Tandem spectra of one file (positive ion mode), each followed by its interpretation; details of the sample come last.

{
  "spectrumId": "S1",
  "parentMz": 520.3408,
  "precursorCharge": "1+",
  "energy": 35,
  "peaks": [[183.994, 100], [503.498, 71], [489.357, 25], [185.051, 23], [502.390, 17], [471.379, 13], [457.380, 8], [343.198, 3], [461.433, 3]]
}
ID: Tentative composition C26H51NO7P+. This scan alone may not settle the call. Some main peaks are unassigned, so the spectrum may be mixed. Observed at 81.8 min.

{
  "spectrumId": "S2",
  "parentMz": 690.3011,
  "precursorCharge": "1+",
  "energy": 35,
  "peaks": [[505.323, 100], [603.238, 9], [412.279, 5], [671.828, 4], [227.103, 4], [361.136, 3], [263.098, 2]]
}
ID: Ranked ion formulas (unconfirmed): C38H48N3O5S2+, score 0.12. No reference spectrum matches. Observed at 81.8 min.

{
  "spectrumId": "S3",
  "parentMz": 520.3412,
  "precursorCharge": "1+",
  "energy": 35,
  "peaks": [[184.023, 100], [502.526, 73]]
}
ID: Tentative composition C26H51NO7P+. This scan alone may not settle the call. Observed at 82.1 min.

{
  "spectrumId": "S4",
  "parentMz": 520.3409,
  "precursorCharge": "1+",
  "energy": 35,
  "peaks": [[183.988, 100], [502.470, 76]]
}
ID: Tentative composition C26H51NO7P+. This scan alone may not settle the call. Observed at 82.1 min.

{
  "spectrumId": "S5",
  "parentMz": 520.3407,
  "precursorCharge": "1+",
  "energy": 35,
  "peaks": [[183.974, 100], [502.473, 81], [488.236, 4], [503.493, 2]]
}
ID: Tentative composition C26H51NO7P+. This scan alone may not settle the call. Some main peaks are unassigned, so the spectrum may be mixed. Observed at 82.2 min.

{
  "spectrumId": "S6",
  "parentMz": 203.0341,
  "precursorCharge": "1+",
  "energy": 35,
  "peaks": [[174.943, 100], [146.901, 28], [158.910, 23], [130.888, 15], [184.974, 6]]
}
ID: Reads as inorganic or metal-containing ion. Observed at 82.3 min.

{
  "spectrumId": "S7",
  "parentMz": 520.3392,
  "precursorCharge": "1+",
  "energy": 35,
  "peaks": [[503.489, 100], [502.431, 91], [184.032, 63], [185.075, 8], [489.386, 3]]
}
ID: Tentative composition C26H51NO7P+. This scan alone may not settle the call. Some main peaks are unassigned, so the spectrum may be mixed. Observed at 82.4 min.

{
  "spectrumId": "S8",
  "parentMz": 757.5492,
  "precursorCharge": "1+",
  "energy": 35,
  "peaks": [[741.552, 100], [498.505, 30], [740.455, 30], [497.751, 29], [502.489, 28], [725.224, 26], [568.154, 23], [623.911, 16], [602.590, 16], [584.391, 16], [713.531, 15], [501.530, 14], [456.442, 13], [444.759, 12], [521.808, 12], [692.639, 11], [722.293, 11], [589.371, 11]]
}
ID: Tentative composition C41H78N2O8P+. Observed at 82.4 min.

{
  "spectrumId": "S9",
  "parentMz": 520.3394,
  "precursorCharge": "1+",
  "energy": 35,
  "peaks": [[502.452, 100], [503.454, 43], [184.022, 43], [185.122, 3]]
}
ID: Tentative composition C26H51NO7P+. This scan alone may not settle the call. Some main peaks are unassigned, so the spectrum may be mixed. Observed at 82.5 min.

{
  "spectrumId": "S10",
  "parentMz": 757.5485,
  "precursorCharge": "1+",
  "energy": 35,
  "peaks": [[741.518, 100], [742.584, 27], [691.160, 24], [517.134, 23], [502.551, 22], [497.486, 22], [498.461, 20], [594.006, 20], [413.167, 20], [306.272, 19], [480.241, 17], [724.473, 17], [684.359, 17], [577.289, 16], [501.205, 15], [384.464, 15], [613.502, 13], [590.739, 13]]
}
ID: A weak lead: PE 36:4, C41H74NO8P, [M+NH4]+. Some main peaks are unassigned, so the spectrum may be mixed. Observed at 82.5 min.

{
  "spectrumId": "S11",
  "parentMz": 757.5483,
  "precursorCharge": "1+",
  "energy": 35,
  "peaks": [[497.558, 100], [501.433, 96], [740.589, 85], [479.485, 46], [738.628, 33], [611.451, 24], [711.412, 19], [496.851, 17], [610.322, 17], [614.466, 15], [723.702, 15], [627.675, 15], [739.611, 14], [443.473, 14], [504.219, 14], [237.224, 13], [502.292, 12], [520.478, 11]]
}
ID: Tentative composition C41H78N2O8P+. Observed at 82.5 min.

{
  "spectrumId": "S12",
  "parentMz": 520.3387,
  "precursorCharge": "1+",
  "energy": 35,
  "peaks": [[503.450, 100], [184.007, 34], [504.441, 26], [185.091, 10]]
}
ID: Tentative composition C26H51NO7P+. This scan alone may not settle the call. Some main peaks are unassigned, so the spectrum may be mixed. Observed at 82.6 min.

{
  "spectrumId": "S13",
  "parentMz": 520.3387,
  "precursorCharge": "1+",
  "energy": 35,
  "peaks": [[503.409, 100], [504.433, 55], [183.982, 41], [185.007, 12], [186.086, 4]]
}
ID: Tentative composition C26H51NO7P+. This scan alone may not settle the call. Some main peaks are unassigned, so the spectrum may be mixed. Observed at 82.6 min.

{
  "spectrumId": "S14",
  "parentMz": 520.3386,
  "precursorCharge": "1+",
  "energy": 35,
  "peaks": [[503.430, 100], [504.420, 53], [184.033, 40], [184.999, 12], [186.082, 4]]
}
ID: Tentative composition C26H51NO7P+. This scan alone may not settle the call. Some main peaks are unassigned, so the spectrum may be mixed. Observed at 82.6 min.

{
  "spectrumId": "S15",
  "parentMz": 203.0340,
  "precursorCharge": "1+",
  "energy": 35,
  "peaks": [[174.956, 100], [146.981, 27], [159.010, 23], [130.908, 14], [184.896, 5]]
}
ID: Reads as inorganic or metal-containing ion. Observed at 82.7 min.

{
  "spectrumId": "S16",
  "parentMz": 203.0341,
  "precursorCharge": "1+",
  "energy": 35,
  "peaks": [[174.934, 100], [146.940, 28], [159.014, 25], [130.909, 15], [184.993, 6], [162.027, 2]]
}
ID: Reads as inorganic or metal-containing ion. Observed at 82.7 min.

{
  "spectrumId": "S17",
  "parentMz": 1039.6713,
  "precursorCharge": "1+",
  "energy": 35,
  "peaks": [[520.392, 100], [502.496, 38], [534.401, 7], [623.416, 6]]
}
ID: Tentative composition C52H101N2O14P2+. This ion alone may not settle the call. Some main peaks are unassigned, so the spectrum may be mixed. Observed at 82.8 min.

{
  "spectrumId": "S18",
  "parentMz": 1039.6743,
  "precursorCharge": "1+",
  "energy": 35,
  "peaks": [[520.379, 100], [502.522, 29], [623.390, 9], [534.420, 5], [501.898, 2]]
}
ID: Tentative composition C52H101N2O14P2+. This ion alone may not settle the call. Some main peaks are unassigned, so the spectrum may be mixed. Observed at 82.8 min.

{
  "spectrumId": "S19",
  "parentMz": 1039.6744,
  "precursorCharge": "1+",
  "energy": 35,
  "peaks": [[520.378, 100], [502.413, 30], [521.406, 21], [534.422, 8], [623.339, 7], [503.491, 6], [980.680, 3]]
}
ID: Tentative composition C52H101N2O14P2+. This ion alone may not settle the call. Some main peaks are unassigned, so the spectrum may be mixed. Observed at 82.9 min.

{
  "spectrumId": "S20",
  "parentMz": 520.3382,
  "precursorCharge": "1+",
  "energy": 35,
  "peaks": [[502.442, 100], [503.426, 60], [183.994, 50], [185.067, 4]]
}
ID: Tentative composition C26H51NO7P+. This scan alone may not settle the call. Some main peaks are unassigned, so the spectrum may be mixed. Observed at 82.9 min.

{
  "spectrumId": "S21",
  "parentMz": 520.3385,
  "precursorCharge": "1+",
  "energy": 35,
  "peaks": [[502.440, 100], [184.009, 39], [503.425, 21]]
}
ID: Tentative composition C26H51NO7P+. This scan alone may not settle the call. Some main peaks are unassigned, so the spectrum may be mixed. Observed at 82.9 min.

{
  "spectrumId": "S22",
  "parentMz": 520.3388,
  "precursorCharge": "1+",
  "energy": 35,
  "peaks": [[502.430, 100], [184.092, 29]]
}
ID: Tentative composition C26H51NO7P+. This scan alone may not settle the call. Some main peaks are unassigned, so the spectrum may be mixed. Observed at 83.0 min.

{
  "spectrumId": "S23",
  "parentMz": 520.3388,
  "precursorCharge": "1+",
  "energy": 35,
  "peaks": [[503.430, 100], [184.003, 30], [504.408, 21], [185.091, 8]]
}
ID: Tentative composition C26H51NO7P+. This scan alone may not settle the call. Some main peaks are unassigned, so the spectrum may be mixed. Observed at 83.0 min.

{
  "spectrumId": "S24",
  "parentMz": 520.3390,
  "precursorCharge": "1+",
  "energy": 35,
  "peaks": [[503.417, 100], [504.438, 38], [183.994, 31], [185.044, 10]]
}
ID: Tentative composition C26H51NO7P+. Some main peaks are unassigned, so the spectrum may be mixed. Observed at 83.0 min.

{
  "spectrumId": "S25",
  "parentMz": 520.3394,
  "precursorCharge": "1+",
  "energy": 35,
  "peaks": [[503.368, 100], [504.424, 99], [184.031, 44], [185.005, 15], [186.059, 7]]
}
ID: Tentative composition C26H51NO7P+. Some main peaks are unassigned, so the spectrum may be mixed. Observed at 83.1 min.

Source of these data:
Listed for the study as a whole: Petroselinum crispum, blank sample
Instrument: LTQ-FT (Thermo Fisher Scientific)
Run details: cultivar: Paramount; tissue: root; organism: Petroselinum crispum; treatment: cultivation shelf grown, 34S labeled
Project: LC-MS analysis of parsley
Repository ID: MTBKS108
